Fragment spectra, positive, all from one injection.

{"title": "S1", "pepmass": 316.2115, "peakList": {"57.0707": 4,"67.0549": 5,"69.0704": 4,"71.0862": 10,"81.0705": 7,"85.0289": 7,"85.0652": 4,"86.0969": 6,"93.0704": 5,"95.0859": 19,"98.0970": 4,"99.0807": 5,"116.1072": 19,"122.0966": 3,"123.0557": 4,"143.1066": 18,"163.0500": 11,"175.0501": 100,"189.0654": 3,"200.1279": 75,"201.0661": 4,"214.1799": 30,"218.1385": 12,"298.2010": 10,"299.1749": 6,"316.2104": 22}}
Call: Peaks explained: 214.1799 C12H24NO2+, 200.1279 C10H18NO3+, 95.0859 C7H11+. C16H30NO5+; most likely C16H29NO5 as [M+H]+. No structure assigned. (p = 0.78). CE 27.5.

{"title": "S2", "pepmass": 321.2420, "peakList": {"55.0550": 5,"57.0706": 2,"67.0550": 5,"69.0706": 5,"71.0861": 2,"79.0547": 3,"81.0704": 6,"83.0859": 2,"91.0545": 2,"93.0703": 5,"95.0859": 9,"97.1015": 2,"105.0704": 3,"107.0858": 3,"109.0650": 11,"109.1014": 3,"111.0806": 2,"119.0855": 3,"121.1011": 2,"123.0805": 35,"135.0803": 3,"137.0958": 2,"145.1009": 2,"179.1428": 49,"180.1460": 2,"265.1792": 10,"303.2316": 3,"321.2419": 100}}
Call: Fragments: 179.1428 C12H19O+, 123.0805 C8H11O+, 109.0650 C7H9O+. Tentatively the lipid FA 20:4;O (C20H32O3, [M+H]+). (p = 0.52). CE 27.5.

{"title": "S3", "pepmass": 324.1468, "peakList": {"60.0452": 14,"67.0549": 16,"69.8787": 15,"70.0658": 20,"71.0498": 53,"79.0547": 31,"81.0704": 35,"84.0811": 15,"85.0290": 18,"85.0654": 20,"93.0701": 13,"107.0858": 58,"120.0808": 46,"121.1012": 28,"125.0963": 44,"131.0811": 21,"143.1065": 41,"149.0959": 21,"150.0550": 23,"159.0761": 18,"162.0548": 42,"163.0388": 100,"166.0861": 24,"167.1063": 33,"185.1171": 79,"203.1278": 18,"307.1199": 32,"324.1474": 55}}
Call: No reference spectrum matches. Candidate ion formulas, none certain: C13H26NO6S+ 0.57. Low-mass fragments fit 125.0963 C8H13O+, 121.1012 C9H13+, 120.0808 C8H10N+, 107.0858 C8H11+, 81.0704 C6H9+, 79.0547 C6H7+, 71.0498 C4H7O+. Often a marker: 120.0808 (phenylalanine immonium); isomers are possible. CE 27.5.

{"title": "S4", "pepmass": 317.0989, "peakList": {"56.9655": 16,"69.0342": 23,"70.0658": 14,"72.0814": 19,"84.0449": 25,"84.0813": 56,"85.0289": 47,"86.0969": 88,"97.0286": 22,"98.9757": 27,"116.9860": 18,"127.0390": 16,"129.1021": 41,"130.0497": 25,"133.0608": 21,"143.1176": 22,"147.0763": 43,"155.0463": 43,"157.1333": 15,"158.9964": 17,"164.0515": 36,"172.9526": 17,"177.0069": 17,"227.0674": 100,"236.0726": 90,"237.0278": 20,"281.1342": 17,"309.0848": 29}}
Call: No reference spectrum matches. Formula: undetermined. Mass differences fit C6H10O5 to 155.0463. Low-mass fragments fit 147.0763 C5H11N2O3+, 130.0497 C5H8NO3+, 129.1021 C6H13N2O+, 86.0969 C5H12N+, 85.0289 C4H5O2+, 84.0813 C5H10N+, 84.0449 C4H6NO+, 69.0342 C4H5O+. Often a marker: 86.0969 (leucine or isoleucine immonium), 84.0813 (lysine or pipecolate immonium), 84.0449 (glutamate or glutamine fragment); isomers are possible. CE 27.5.

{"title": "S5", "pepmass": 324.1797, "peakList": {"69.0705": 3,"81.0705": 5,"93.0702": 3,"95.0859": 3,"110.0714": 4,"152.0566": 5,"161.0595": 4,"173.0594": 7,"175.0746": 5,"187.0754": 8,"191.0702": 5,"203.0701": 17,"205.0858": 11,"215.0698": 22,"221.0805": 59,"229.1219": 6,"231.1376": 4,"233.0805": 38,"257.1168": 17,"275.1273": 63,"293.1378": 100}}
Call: Fragment formulas: 293.1378 C16H21O5+, 275.1273 C16H19O4+, 257.1168 C16H17O3+, 221.0805 C12H13O4+, 205.0858 C12H13O3+, 173.0594 C11H9O2+. Best ion formula, uncertain: C17H26NO5+. (p = 0.90). CE 27.5.

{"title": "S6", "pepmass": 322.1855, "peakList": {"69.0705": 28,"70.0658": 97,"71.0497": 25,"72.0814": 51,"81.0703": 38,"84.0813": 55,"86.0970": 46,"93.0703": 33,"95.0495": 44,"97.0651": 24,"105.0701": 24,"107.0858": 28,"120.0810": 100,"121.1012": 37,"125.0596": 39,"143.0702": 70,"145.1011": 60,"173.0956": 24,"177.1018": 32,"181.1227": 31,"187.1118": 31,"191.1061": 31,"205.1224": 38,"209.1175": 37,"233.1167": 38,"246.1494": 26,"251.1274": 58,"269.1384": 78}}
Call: Peaks explained: 269.1384 C14H21O5+, 120.0810 C8H10N+, 70.0658 C4H8N+. Best ion formula, uncertain: C14H28NO7+. (p = 0.59). CE 27.5.

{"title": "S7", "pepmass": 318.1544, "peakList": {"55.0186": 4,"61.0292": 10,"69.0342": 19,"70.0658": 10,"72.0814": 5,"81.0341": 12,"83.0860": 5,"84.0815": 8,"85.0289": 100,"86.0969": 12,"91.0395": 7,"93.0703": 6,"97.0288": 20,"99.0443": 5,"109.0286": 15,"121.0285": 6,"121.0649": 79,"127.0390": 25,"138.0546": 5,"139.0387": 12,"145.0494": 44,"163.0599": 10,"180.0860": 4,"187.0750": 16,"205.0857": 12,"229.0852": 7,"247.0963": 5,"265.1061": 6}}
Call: Tentatively Salidroside, OCC1OC(OCCc2ccc(O)cc2)C(O)C(O)C1O or a related isomer (C14H20O7, [M+NH4]+). Likely class: Organooxygen compounds. (p = 0.67). CE 27.5.
Possible structures for C14H20O7 [M+NH4]+ (probability): Salidroside, OCC1OC(OCCc2ccc(O)cc2)C(O)C(O)C1O: 67%; OCCc1ccc(OC2OC(CO)C(O)C(O)C2O)cc1: 9%; not listed: 24%

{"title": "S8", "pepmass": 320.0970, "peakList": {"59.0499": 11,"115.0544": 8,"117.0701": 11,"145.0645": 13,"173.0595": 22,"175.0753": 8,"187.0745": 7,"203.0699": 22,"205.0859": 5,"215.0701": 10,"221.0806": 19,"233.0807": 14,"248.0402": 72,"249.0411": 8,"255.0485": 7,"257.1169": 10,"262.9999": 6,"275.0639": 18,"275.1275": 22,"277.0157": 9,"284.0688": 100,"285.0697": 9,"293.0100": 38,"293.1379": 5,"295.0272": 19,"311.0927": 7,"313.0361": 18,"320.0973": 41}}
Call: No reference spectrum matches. Formula: undetermined. Low-mass fragments fit 117.0701 C9H9+, 115.0544 C9H7+. CE 27.5.

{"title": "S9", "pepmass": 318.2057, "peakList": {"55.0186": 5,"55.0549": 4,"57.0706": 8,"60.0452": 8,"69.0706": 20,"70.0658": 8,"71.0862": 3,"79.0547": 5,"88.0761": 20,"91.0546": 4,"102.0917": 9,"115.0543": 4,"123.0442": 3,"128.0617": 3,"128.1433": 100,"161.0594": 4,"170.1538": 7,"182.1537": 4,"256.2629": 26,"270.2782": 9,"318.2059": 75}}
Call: Best ion formula, uncertain: C19H28NO3+. (p = 0.83). CE 27.5.

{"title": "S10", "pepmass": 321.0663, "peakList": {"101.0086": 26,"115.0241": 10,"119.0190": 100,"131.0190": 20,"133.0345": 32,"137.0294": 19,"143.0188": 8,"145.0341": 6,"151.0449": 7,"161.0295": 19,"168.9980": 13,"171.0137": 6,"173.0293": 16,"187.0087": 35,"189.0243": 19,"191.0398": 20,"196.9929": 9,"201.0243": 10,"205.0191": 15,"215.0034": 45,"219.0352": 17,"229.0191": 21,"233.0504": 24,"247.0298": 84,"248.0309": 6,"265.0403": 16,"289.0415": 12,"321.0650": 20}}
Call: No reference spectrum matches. Formula: undetermined. Mass differences fit CH4O to 289.0415, C5H8O4 to 189.0243. CE 27.5.

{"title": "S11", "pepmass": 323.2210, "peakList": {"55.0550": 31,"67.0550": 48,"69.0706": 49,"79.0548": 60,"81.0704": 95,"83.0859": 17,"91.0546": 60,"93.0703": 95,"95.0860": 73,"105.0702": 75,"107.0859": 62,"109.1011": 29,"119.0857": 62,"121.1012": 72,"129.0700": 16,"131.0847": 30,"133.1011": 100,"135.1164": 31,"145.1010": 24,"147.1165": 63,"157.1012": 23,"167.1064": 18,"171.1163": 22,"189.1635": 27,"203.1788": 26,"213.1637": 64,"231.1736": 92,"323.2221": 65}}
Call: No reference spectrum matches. Formula: undetermined. Low-mass fragments fit 147.1165 C11H15+, 133.1011 C10H13+, 121.1012 C9H13+, 107.0859 C8H11+, 105.0702 C8H9+, 95.0860 C7H11+, 93.0703 C7H9+, 81.0704 C6H9+. CE 27.5.

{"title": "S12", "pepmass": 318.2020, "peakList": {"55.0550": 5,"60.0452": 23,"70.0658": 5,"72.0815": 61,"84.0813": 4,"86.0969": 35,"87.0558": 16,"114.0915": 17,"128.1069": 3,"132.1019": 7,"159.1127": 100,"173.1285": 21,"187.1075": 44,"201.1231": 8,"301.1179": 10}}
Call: Tentatively Ser-Val-Leu, CC(C)CC(NC(=O)C(NC(=O)C(N)CO)C(C)C)C(=O)O or a related isomer (C14H27N3O5, [M+H]+). Likely class: Carboxylic acids and derivatives. (p = 0.52). CE 27.5.
Possible structures for C14H27N3O5 [M+H]+ (probability): Ser-Val-Ile, CCC(C)C(NC(=O)C(NC(=O)C(N)CO)C(C)C)C(=O)O: 20%; Ser-Val-Leu, CC(C)CC(NC(=O)C(NC(=O)C(N)CO)C(C)C)C(=O)O: 15%; Ser-Leu-Val, CC(C)CC(NC(=O)C(N)CO)C(=O)NC(C(=O)O)C(C)C: 7%; not listed: 58%

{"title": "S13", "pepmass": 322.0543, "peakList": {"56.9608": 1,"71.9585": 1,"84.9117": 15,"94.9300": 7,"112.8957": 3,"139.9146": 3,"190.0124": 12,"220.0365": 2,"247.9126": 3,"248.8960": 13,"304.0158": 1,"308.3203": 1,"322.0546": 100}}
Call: Reads as inorganic or metal-containing ion. (p = 0.80). CE 27.5.

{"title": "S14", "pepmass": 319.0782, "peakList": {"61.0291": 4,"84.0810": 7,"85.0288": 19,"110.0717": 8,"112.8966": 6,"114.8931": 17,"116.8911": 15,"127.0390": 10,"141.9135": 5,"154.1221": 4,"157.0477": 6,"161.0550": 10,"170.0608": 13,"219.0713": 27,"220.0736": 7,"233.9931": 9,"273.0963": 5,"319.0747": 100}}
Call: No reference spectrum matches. Formula: undetermined. Low-mass fragments fit 127.0390 C6H7O3+, 110.0717 C5H8N3+, 85.0288 C4H5O2+, 84.0810 C5H10N+, 61.0291 C2H5O2+. Often a marker: 110.0717 (histidine immonium), 84.0810 (lysine or pipecolate immonium); isomers are possible. CE 27.5.

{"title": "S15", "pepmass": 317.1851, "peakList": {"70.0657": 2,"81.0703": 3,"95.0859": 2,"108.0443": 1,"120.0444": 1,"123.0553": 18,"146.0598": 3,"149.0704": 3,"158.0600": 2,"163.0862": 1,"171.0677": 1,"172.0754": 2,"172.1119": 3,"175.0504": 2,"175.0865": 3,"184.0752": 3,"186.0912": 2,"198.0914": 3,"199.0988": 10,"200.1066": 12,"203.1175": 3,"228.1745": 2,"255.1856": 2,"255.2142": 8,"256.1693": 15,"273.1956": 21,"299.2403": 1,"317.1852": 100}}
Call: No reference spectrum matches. Candidate ion formulas, none certain: C18H25N2O3+ 0.65. Top candidate: [M+H]+ of C18H24N2O3. Mass differences fit CO2 to 273.1956. Low-mass fragments fit 172.1119 C12H14N+, 123.0553 C6H7N2O+, 108.0443 C6H6NO+, 95.0859 C7H11+, 81.0703 C6H9+, 70.0657 C4H8N+. CE 27.5.

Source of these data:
Study organism: Coriandrum sativum
MS platform: Q Exactive
Data set: Reference metabolome of Coriandrum sativum, several tissues, redundant spectra removed
